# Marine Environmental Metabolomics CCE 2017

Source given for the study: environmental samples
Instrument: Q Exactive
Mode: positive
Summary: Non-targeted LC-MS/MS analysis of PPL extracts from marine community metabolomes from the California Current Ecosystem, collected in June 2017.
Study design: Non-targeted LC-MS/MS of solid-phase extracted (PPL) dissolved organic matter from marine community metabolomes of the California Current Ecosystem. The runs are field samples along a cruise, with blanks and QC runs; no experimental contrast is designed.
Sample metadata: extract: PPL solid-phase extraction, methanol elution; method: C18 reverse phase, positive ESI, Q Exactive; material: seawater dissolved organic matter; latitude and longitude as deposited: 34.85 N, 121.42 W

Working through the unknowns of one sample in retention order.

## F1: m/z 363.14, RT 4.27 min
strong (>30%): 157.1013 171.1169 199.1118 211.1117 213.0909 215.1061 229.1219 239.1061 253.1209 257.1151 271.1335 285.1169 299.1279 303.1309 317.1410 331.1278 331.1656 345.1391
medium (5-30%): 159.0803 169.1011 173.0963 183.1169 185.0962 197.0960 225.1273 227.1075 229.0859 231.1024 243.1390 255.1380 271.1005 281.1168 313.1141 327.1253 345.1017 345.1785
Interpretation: By mass alone: 171.1169 C13H15+, 169.1011 C13H13+. No formula scored well. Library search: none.

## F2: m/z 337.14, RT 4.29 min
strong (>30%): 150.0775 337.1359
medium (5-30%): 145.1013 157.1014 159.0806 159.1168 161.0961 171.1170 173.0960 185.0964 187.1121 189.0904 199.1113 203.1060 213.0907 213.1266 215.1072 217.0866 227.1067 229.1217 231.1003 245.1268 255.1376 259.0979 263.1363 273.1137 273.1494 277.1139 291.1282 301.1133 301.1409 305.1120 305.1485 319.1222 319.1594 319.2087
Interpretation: By mass alone: 171.1170 C13H15+, 159.1168 C12H15+, 150.0775 C6H8N5+, 145.1013 C11H13+. No formula scored well. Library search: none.

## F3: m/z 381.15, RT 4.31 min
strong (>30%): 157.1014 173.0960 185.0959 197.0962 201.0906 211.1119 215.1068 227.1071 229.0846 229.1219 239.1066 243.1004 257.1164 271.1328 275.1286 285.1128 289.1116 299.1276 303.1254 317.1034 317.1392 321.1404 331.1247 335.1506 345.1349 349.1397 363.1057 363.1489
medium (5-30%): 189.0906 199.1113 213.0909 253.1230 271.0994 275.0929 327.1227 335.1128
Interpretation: Reads as calcium adduct ion (CaC14H31NO6S+). Confidence 0.53.

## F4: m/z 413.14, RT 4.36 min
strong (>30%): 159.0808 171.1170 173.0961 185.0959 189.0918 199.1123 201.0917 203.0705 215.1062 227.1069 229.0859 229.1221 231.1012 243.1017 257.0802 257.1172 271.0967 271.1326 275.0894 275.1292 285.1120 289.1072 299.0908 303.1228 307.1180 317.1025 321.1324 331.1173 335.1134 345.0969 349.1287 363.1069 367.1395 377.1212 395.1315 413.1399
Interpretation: Reads as calcium adduct ion (CaC14H31NO8S+). A better scan would help confirm this. Confidence 0.84.

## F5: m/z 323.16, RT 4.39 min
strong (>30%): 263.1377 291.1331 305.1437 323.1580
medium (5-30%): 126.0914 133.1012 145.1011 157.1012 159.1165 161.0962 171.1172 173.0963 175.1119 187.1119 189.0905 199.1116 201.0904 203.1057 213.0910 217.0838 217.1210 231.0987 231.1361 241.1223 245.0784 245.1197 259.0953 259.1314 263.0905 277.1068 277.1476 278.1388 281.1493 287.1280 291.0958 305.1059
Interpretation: By mass alone: 171.1172 C13H15+, 159.1165 C12H15+, 145.1011 C11H13+, 133.1012 C10H13+, 126.0914 C7H12NO+. No formula scored well. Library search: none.

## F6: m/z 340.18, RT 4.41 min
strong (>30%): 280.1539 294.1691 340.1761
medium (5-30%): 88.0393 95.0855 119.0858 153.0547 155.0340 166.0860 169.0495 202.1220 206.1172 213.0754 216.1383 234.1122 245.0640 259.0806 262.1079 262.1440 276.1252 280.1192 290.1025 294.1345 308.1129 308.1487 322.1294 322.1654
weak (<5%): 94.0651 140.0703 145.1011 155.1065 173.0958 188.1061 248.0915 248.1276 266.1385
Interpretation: Reads as calcium adduct ion (CaC16H30NO4+). Confidence 0.52.

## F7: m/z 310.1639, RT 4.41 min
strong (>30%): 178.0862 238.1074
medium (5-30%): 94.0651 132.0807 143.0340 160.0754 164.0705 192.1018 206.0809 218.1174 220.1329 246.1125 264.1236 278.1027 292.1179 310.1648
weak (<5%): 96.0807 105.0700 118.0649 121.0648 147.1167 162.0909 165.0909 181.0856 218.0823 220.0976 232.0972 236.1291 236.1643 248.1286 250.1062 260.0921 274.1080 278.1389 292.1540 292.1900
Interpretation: By mass alone: 143.0340 C6H7O4+, 132.0807 C9H10N+, 94.0651 C6H8N+. No formula scored well. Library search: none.

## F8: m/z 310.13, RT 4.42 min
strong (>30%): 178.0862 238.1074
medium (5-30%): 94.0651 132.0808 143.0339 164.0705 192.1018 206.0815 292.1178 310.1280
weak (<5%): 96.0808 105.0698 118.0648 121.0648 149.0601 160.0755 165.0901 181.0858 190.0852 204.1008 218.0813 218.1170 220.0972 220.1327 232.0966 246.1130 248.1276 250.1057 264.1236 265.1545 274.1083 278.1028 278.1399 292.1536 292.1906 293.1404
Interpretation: By mass alone: 143.0339 C6H7O4+, 132.0808 C9H10N+, 94.0651 C6H8N+. No formula scored well. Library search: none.

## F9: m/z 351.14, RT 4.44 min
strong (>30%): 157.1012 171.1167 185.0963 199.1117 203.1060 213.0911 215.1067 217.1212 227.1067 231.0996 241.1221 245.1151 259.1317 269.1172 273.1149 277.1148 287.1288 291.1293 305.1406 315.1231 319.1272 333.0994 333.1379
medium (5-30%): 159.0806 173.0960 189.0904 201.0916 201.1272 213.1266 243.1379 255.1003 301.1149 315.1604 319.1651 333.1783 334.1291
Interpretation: Reads as calcium adduct ion (CaC18H28O2Cl+). Confidence 0.57.

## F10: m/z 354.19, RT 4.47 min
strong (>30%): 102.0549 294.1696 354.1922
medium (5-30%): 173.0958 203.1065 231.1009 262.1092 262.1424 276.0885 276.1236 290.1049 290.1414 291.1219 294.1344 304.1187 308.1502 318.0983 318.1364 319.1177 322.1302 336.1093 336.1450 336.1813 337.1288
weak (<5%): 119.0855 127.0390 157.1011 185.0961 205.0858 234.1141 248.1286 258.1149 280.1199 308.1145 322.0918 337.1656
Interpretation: By mass alone: 127.0390 C6H7O3+, 119.0855 C9H11+, 102.0549 C4H8NO2+. No formula scored well. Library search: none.

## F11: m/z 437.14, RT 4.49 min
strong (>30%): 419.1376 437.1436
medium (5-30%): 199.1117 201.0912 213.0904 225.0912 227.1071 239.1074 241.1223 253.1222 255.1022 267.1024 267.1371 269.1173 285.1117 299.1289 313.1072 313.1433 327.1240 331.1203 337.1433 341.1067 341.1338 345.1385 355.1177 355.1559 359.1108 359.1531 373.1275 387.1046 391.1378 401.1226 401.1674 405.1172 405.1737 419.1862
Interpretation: Reads as calcium adduct ion (CaC15H29N2O10+). Confidence 0.67.

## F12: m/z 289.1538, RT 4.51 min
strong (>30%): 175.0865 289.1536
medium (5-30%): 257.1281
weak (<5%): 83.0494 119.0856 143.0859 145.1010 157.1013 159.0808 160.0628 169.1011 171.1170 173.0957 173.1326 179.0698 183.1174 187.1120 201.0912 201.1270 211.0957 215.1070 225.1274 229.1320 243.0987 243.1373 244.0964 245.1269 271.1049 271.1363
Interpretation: No formula scored well. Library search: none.

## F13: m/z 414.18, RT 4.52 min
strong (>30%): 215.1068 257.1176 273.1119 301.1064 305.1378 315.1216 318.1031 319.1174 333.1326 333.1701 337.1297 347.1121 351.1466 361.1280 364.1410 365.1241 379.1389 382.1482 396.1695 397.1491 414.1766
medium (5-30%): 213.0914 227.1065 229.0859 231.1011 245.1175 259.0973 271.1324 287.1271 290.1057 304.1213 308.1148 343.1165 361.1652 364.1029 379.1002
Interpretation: Likely metal adduct ion. Confidence 0.74.

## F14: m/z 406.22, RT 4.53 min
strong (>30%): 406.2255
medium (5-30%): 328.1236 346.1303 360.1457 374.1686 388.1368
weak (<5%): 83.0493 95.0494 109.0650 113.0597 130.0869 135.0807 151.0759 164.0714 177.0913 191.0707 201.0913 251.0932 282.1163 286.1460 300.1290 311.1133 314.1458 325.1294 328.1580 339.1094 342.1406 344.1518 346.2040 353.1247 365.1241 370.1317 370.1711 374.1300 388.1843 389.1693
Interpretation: By mass alone: 151.0759 C9H11O2+, 135.0807 C9H11O+, 113.0597 C6H9O2+, 109.0650 C7H9O+, 95.0494 C6H7O+, 83.0493 C5H7O+. No formula scored well. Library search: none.

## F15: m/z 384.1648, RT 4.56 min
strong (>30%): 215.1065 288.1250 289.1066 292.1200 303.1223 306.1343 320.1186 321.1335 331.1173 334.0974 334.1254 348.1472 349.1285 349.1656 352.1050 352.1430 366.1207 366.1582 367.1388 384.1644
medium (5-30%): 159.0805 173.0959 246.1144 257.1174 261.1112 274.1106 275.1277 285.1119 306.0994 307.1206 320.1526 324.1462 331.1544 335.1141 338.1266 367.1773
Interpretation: No formula scored well. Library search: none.
